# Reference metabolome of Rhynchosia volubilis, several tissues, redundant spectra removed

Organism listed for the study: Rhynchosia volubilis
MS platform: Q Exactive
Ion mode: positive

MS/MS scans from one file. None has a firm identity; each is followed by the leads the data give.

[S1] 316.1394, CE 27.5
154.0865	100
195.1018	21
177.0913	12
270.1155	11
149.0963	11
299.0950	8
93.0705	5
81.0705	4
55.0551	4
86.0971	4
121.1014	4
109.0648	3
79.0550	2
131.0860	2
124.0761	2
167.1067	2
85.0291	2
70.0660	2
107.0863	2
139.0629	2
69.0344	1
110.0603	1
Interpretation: Ion C14H22NO7+, likely [M+H]+ of C14H21NO7; structure open. Estimated probability 0.84.
Fragment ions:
  m/z 81.0705 C6H9+
  m/z 93.0705 C7H9+
  m/z 149.0963 C10H13O+
  m/z 154.0865 C8H12NO2+
  m/z 177.0913 C11H13O2+
  m/z 195.1018 C11H15O3+

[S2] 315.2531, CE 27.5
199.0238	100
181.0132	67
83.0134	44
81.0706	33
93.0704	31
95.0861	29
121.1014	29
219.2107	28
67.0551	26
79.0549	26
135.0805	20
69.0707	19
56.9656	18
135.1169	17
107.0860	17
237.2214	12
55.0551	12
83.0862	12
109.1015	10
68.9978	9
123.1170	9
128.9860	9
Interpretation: Ion C18H35O4+, likely [M+H]+ of C18H34O4; structure open. Estimated probability 0.92.
Fragment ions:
  m/z 55.0551 C4H7+
  m/z 67.0551 C5H7+
  m/z 68.9978 C3HO2+
  m/z 69.0707 C5H9+
  m/z 79.0549 C6H7+
  m/z 81.0706 C6H9+
  m/z 83.0134 C4H3O2+
  m/z 83.0862 C6H11+
  m/z 93.0704 C7H9+
  m/z 95.0861 C7H11+
  m/z 107.0860 C8H11+
  m/z 109.1015 C8H13+
  m/z 121.1014 C9H13+
  m/z 123.1170 C9H15+
  m/z 135.0805 C9H11O+
  m/z 135.1169 C10H15+
  m/z 219.2107 C16H27+ loss of C2H8O4
  m/z 237.2214 C16H29O+ loss of C2H6O3

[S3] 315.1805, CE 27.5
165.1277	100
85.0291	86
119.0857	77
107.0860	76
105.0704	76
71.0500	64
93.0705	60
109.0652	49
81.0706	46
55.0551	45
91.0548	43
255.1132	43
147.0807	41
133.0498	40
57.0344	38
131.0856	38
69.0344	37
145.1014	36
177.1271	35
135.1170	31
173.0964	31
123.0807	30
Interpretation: Mass differences fit C6H12O6 to 135.1170. By mass alone: 165.1277 C11H17O+, 135.1170 C10H15+, 133.0498 C5H9O4+, 123.0807 C8H11O+, 119.0857 C9H11+, 109.0652 C7H9O+, 107.0860 C8H11+, 105.0704 C8H9+, 93.0705 C7H9+, 91.0548 C7H7+. Formula: undetermined. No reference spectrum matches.

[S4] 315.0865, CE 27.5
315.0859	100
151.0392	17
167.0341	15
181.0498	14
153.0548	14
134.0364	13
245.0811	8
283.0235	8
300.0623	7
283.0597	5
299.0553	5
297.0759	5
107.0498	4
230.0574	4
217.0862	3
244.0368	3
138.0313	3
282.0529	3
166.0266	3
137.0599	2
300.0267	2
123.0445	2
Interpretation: Tentatively 2',4'-Dihydroxy-5,7-dimethoxyisoflavone, COc1cc(OC)c2c(=O)c(-c3ccc(O)cc3O)coc2c1 or a related isomer (C17H14O6, [M+H]+). Estimated probability 0.51.
Fragment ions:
  m/z 107.0498 C7H7O+
  m/z 123.0445 C7H7O2+
  m/z 134.0364 C8H6O2+•
  m/z 137.0599 C8H9O2+
  m/z 138.0313 C7H6O3+•
  m/z 151.0392 C8H7O3+
  m/z 153.0548 C8H9O3+
  m/z 166.0266 C8H6O4+•
  m/z 167.0341 C8H7O4+
  m/z 181.0498 C9H9O4+
  m/z 217.0862 C13H13O3+ loss of C4H2O3
  m/z 230.0574 C13H10O4+•
  m/z 244.0368 C13H8O5+•
  m/z 245.0811 C14H13O4+ loss of C3H2O2
  m/z 282.0529 C16H10O5+•
  m/z 283.0597 C16H11O5+ loss of CH4O
  m/z 297.0759 C17H13O5+ loss of H2O
  m/z 299.0553 C16H11O6+ loss of CH4
  m/z 315.0859 C17H15O6+ precursor
Structure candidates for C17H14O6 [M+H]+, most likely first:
  21% 2',4'-Dihydroxy-5,7-dimethoxyisoflavone, COc1cc(OC)c2c(=O)c(-c3ccc(O)cc3O)coc2c1
  4% COc1cc(OC)c2c(c1)OC(=Cc1ccc(O)cc1O)C2=O
  4% 4',7-Dihydroxy-2',5-dimethoxyisoflavone, COc1cc(O)ccc1-c1coc2cc(O)cc(OC)c2c1=O
  3% 3-(2,4-dihydroxyphenyl)-5,6-dimethoxychromen-4-one, COc1ccc2occ(-c3ccc(O)cc3O)c(=O)c2c1OC
  68% not listed

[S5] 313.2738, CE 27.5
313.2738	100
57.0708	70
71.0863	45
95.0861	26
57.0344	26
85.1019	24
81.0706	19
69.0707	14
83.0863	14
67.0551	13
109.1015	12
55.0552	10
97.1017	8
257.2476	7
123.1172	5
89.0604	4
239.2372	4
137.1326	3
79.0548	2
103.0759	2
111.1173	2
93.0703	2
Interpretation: Probably MG 16:0, C19H38O4, as [M+H-H2O]+. Estimated probability 0.84.
Fragment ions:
  m/z 55.0552 C4H7+
  m/z 57.0344 C3H5O+
  m/z 57.0708 C4H9+
  m/z 67.0551 C5H7+
  m/z 69.0707 C5H9+
  m/z 71.0863 C5H11+
  m/z 81.0706 C6H9+
  m/z 83.0863 C6H11+
  m/z 85.1019 C6H13+
  m/z 95.0861 C7H11+
  m/z 97.1017 C7H13+
  m/z 109.1015 C8H13+
  m/z 123.1172 C9H15+
  m/z 137.1326 C10H17+
  m/z 239.2372 C16H31O+ loss of C3H6O2
  m/z 257.2476 C16H33O2+ loss of C3H4O
  m/z 313.2738 C19H37O3+ precursor

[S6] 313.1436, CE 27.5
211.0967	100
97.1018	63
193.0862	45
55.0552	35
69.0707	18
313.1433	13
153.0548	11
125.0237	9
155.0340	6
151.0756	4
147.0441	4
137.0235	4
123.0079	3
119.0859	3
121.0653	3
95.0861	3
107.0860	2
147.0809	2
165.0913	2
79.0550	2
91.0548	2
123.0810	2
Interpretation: Ion C19H21O4+, likely [M+H]+ of C19H20O4; structure open. Estimated probability 0.72.
Fragment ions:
  m/z 55.0552 C4H7+
  m/z 69.0707 C5H9+
  m/z 97.1018 C7H13+
  m/z 125.0237 C6H5O3+
  m/z 151.0756 C9H11O2+
  m/z 153.0548 C8H9O3+
  m/z 155.0340 C7H7O4+
  m/z 193.0862 C11H13O3+
  m/z 211.0967 C11H15O4+
  m/z 313.1433 C19H21O4+ precursor

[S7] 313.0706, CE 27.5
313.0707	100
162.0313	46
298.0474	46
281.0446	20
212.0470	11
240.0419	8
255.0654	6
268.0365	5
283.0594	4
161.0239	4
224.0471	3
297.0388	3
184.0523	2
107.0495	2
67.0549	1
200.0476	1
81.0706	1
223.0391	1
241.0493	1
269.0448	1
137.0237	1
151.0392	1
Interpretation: [M+H]+ of C17H12O6; best candidate, uncertain: Maxima isoflavone G, COc1cc2c(cc1-c1coc3cc(O)ccc3c1=O)OCO2. Class: Isoflavonoids. Estimated probability 0.69.
Fragment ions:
  m/z 107.0495 C7H7O+
  m/z 161.0239 C9H5O3+
  m/z 162.0313 C9H6O3+•
  m/z 212.0470 C13H8O3+•
  m/z 240.0419 C14H8O4+•
  m/z 255.0654 C15H11O4+ loss of C2H2O2
  m/z 281.0446 C16H9O5+ loss of CH4O
  m/z 298.0474 C16H10O6+•
  m/z 313.0707 C17H13O6+ precursor
Structure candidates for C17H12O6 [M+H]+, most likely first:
  69% Maxima isoflavone G, COc1cc2c(cc1-c1coc3cc(O)ccc3c1=O)OCO2
  31% not listed

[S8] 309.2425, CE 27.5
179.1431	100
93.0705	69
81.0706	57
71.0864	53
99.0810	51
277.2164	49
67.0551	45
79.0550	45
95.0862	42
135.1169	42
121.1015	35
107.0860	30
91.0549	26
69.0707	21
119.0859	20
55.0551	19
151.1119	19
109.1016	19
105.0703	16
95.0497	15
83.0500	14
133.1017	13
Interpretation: A weak lead: FA 18:3;O methyl ester, C19H32O3, [M+H]+. Estimated probability 0.65.
Fragment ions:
  m/z 55.0551 C4H7+
  m/z 67.0551 C5H7+
  m/z 69.0707 C5H9+
  m/z 71.0864 C5H11+
  m/z 79.0550 C6H7+
  m/z 81.0706 C6H9+
  m/z 83.0500 C5H7O+
  m/z 91.0549 C7H7+
  m/z 93.0705 C7H9+
  m/z 95.0497 C6H7O+
  m/z 95.0862 C7H11+
  m/z 99.0810 C6H11O+
  m/z 105.0703 C8H9+
  m/z 107.0860 C8H11+
  m/z 109.1016 C8H13+
  m/z 119.0859 C9H11+
  m/z 121.1015 C9H13+
  m/z 133.1017 C10H13+
  m/z 135.1169 C10H15+
  m/z 151.1119 C10H15O+
  m/z 179.1431 C12H19O+
  m/z 277.2164 C18H29O2+ loss of CH4O

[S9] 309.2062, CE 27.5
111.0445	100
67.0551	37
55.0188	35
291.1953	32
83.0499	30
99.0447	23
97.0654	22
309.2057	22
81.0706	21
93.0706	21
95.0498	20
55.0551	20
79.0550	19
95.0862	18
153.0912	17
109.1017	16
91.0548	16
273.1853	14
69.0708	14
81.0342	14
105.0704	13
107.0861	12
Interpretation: A weak lead: FA 18:4;O2, C18H28O4, [M+H]+. Estimated probability 0.56.
Fragment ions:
  m/z 55.0188 C3H3O+
  m/z 55.0551 C4H7+
  m/z 67.0551 C5H7+
  m/z 69.0708 C5H9+
  m/z 79.0550 C6H7+
  m/z 81.0342 C5H5O+
  m/z 81.0706 C6H9+
  m/z 83.0499 C5H7O+
  m/z 91.0548 C7H7+
  m/z 93.0706 C7H9+
  m/z 95.0498 C6H7O+
  m/z 95.0862 C7H11+
  m/z 97.0654 C6H9O+
  m/z 99.0447 C5H7O2+
  m/z 105.0704 C8H9+
  m/z 107.0861 C8H11+
  m/z 109.1017 C8H13+
  m/z 111.0445 C6H7O2+
  m/z 153.0912 C9H13O2+
  m/z 273.1853 C18H25O2+ loss of 2 H2O
  m/z 291.1953 C18H27O3+ loss of H2O
  m/z 309.2057 C18H29O4+ precursor

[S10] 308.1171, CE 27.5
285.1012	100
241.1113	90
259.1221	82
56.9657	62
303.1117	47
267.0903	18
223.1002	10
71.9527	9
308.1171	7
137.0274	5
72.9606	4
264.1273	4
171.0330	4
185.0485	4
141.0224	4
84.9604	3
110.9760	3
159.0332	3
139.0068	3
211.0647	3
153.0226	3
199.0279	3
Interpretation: Reads as calcium adduct ion (CaC14H22NO4+). Estimated probability 0.76.

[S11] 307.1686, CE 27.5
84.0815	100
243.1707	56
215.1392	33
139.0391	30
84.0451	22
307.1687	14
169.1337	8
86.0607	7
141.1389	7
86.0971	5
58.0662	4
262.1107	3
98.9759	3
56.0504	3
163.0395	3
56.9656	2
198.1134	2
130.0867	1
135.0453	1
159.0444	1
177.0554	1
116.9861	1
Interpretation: By mass alone: 169.1337 C9H17N2O+, 141.1389 C8H17N2+, 86.0607 C4H8NO+. Formula: undetermined. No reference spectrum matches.

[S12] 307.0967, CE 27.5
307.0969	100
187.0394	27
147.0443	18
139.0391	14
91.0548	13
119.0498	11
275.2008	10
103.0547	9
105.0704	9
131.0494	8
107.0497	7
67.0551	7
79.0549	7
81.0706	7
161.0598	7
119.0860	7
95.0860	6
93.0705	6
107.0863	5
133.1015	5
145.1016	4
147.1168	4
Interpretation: Best ion formula, uncertain: C19H15O4+. Estimated probability 0.77.
Fragment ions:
  m/z 67.0551 C5H7+
  m/z 79.0549 C6H7+
  m/z 91.0548 C7H7+
  m/z 93.0705 C7H9+
  m/z 103.0547 C8H7+
  m/z 105.0704 C8H9+
  m/z 107.0497 C7H7O+
  m/z 119.0498 C8H7O+
  m/z 131.0494 C9H7O+
  m/z 139.0391 C7H7O3+
  m/z 147.0443 C9H7O2+
  m/z 161.0598 C10H9O2+
  m/z 187.0394 C11H7O3+
  m/z 307.0969 C19H15O4+ precursor

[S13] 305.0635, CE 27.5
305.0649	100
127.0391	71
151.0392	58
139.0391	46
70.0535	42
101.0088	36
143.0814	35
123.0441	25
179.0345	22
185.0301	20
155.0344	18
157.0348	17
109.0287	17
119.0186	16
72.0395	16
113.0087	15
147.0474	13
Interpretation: By mass alone: 155.0344 C7H7O4+, 143.0814 C6H11N2O2+, 139.0391 C7H7O3+, 127.0391 C6H7O3+, 123.0441 C7H7O2+, 109.0287 C6H5O2+. Tentative formulas, best first: C13H14NaO7+ (54% of fragment height); C10H18KO8+ (54% of fragment height). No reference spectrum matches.

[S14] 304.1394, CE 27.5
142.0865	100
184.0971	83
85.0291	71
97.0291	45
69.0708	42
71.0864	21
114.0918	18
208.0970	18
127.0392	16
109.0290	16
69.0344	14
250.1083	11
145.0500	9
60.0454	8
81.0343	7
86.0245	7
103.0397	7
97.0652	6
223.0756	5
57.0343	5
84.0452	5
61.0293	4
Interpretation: Ion C13H22NO7+, likely [M+H]+ of C13H21NO7; structure open. Estimated probability 0.81.
Fragment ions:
  m/z 57.0343 C3H5O+
  m/z 60.0454 C2H6NO+
  m/z 61.0293 C2H5O2+
  m/z 69.0344 C4H5O+
  m/z 69.0708 C5H9+
  m/z 71.0864 C5H11+
  m/z 81.0343 C5H5O+
  m/z 84.0452 C4H6NO+
  m/z 85.0291 C4H5O2+
  m/z 86.0245 C3H4NO2+
  m/z 97.0291 C5H5O2+
  m/z 97.0652 C6H9O+
  m/z 103.0397 C4H7O3+
  m/z 109.0290 C6H5O2+
  m/z 114.0918 C6H12NO+
  m/z 127.0392 C6H7O3+
  m/z 142.0865 C7H12NO2+
  m/z 145.0500 C6H9O4+
  m/z 184.0971 C9H14NO3+
  m/z 208.0970 C11H14NO3+ loss of C2H8O4
  m/z 250.1083 C13H16NO4+ loss of 3 H2O

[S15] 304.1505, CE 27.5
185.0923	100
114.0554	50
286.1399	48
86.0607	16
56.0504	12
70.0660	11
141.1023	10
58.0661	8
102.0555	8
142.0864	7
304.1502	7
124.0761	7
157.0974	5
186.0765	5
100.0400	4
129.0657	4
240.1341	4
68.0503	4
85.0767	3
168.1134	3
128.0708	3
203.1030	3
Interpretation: Likely Nicotianamine, NC(CCNC(CCN1CCC1C(=O)O)C(=O)O)C(=O)O (C12H21N3O6, [M+H]+). Class: Carboxylic acids and derivatives. Estimated probability 0.75.
Fragment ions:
  m/z 56.0504 C3H6N+
  m/z 58.0661 C3H8N+
  m/z 70.0660 C4H8N+
  m/z 86.0607 C4H8NO+
  m/z 100.0400 C4H6NO2+
  m/z 102.0555 C4H8NO2+
  m/z 114.0554 C5H8NO2+
  m/z 124.0761 C7H10NO+
  m/z 129.0657 C5H9N2O2+
  m/z 141.1023 C7H13N2O+
  m/z 142.0864 C7H12NO2+
  m/z 157.0974 C7H13N2O2+
  m/z 185.0923 C8H13N2O3+
  m/z 186.0765 C8H12NO4+
  m/z 286.1399 C12H20N3O5+ loss of H2O
  m/z 304.1502 C12H22N3O6+ precursor
Structure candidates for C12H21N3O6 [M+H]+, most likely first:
  75% Nicotianamine, NC(CCNC(CCN1CCC1C(=O)O)C(=O)O)C(=O)O
  25% not listed

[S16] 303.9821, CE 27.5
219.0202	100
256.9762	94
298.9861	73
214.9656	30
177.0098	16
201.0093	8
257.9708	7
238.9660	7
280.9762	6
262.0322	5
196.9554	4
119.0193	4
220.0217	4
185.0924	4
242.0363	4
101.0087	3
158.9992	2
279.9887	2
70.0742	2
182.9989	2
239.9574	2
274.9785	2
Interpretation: Reads as metal adduct ion. Estimated probability 0.52.

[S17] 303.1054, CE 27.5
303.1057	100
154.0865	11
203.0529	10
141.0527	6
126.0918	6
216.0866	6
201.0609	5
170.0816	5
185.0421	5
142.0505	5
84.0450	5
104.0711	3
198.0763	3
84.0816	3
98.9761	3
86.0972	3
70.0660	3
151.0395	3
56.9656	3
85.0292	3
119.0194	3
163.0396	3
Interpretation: Mass differences fit C6H10O5 to 141.0527. By mass alone: 170.0816 C8H12NO3+, 154.0865 C8H12NO2+, 142.0505 C6H8NO3+, 126.0918 C7H12NO+, 104.0711 C4H10NO2+. Formula: undetermined. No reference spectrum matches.

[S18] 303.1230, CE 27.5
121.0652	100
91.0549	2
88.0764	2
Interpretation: Ion C17H19O5+, likely [M+H]+ of C17H18O5; structure open. Estimated probability 0.86.
Fragment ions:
  m/z 121.0652 C8H9O+
Structure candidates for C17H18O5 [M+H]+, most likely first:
  14% COc1ccc(CCC(=O)c2c(O)cc(OC)cc2O)cc1
  3% COC(=O)c1c(C)cc(OCc2ccc(OC)cc2)cc1O
  83% not listed

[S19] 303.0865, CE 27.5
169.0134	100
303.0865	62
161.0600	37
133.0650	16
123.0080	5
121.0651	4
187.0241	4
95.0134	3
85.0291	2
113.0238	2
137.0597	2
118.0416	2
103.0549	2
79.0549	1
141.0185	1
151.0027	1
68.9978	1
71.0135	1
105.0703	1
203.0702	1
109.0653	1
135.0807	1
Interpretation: [M+H]+ of C16H14O6; best candidate, uncertain: COc1ccc(C=CC(=O)c2c(O)cc(O)c(O)c2O)cc1. Estimated probability 0.59.
Fragment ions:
  m/z 121.0651 C8H9O+
  m/z 133.0650 C9H9O+
  m/z 161.0600 C10H9O2+
  m/z 169.0134 C7H5O5+
  m/z 303.0865 C16H15O6+ precursor
Structure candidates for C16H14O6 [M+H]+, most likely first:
  59% COc1ccc(C=CC(=O)c2c(O)cc(O)c(O)c2O)cc1
  11% 5,7,8-Trihydroxy-4'-methoxyflavanone, COc1ccc(C2CC(=O)c3c(O)cc(O)c(O)c3O2)cc1
  30% not listed

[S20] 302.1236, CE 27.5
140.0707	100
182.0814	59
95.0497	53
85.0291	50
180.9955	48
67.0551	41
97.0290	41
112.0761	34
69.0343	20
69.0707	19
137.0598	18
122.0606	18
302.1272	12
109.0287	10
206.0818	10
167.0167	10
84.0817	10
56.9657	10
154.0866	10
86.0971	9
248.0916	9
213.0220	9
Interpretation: Ion C13H20NO7+, likely [M+H]+ of C13H19NO7; structure open. Estimated probability 0.83.
Fragment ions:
  m/z 67.0551 C5H7+
  m/z 69.0343 C4H5O+
  m/z 69.0707 C5H9+
  m/z 84.0817 C5H10N+
  m/z 85.0291 C4H5O2+
  m/z 86.0971 C5H12N+
  m/z 95.0497 C6H7O+
  m/z 97.0290 C5H5O2+
  m/z 109.0287 C6H5O2+
  m/z 112.0761 C6H10NO+
  m/z 122.0606 C7H8NO+
  m/z 137.0598 C8H9O2+
  m/z 140.0707 C7H10NO2+
  m/z 154.0866 C8H12NO2+
  m/z 182.0814 C9H12NO3+
  m/z 206.0818 C11H12NO3+ loss of C2H8O4
  m/z 248.0916 C13H14NO4+ loss of 3 H2O
  m/z 302.1272 C13H20NO7+ precursor
Structure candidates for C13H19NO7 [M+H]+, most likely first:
  39% CCC1=C(C)C(=O)N(C2OC(CO)C(O)C(O)C2O)C1=O
  61% not listed

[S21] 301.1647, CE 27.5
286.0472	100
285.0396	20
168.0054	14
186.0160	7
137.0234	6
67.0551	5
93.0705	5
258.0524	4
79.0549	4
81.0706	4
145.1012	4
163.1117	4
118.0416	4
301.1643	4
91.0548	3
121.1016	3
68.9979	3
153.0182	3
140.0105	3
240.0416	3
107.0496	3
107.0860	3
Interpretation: Best ion formula, uncertain: C15H25O6+. Much of the strong signal is not assigned to this ion.

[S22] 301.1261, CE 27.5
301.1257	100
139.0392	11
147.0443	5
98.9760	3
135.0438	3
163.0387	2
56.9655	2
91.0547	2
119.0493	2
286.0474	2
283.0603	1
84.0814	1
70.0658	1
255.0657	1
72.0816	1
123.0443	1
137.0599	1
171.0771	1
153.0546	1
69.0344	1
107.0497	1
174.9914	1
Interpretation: By mass alone: 171.0771 C7H11N2O3+, 137.0599 C8H9O2+, 123.0443 C7H7O2+, 107.0497 C7H7O+, 91.0547 C7H7+, 84.0814 C5H10N+. Formula: undetermined. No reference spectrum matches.
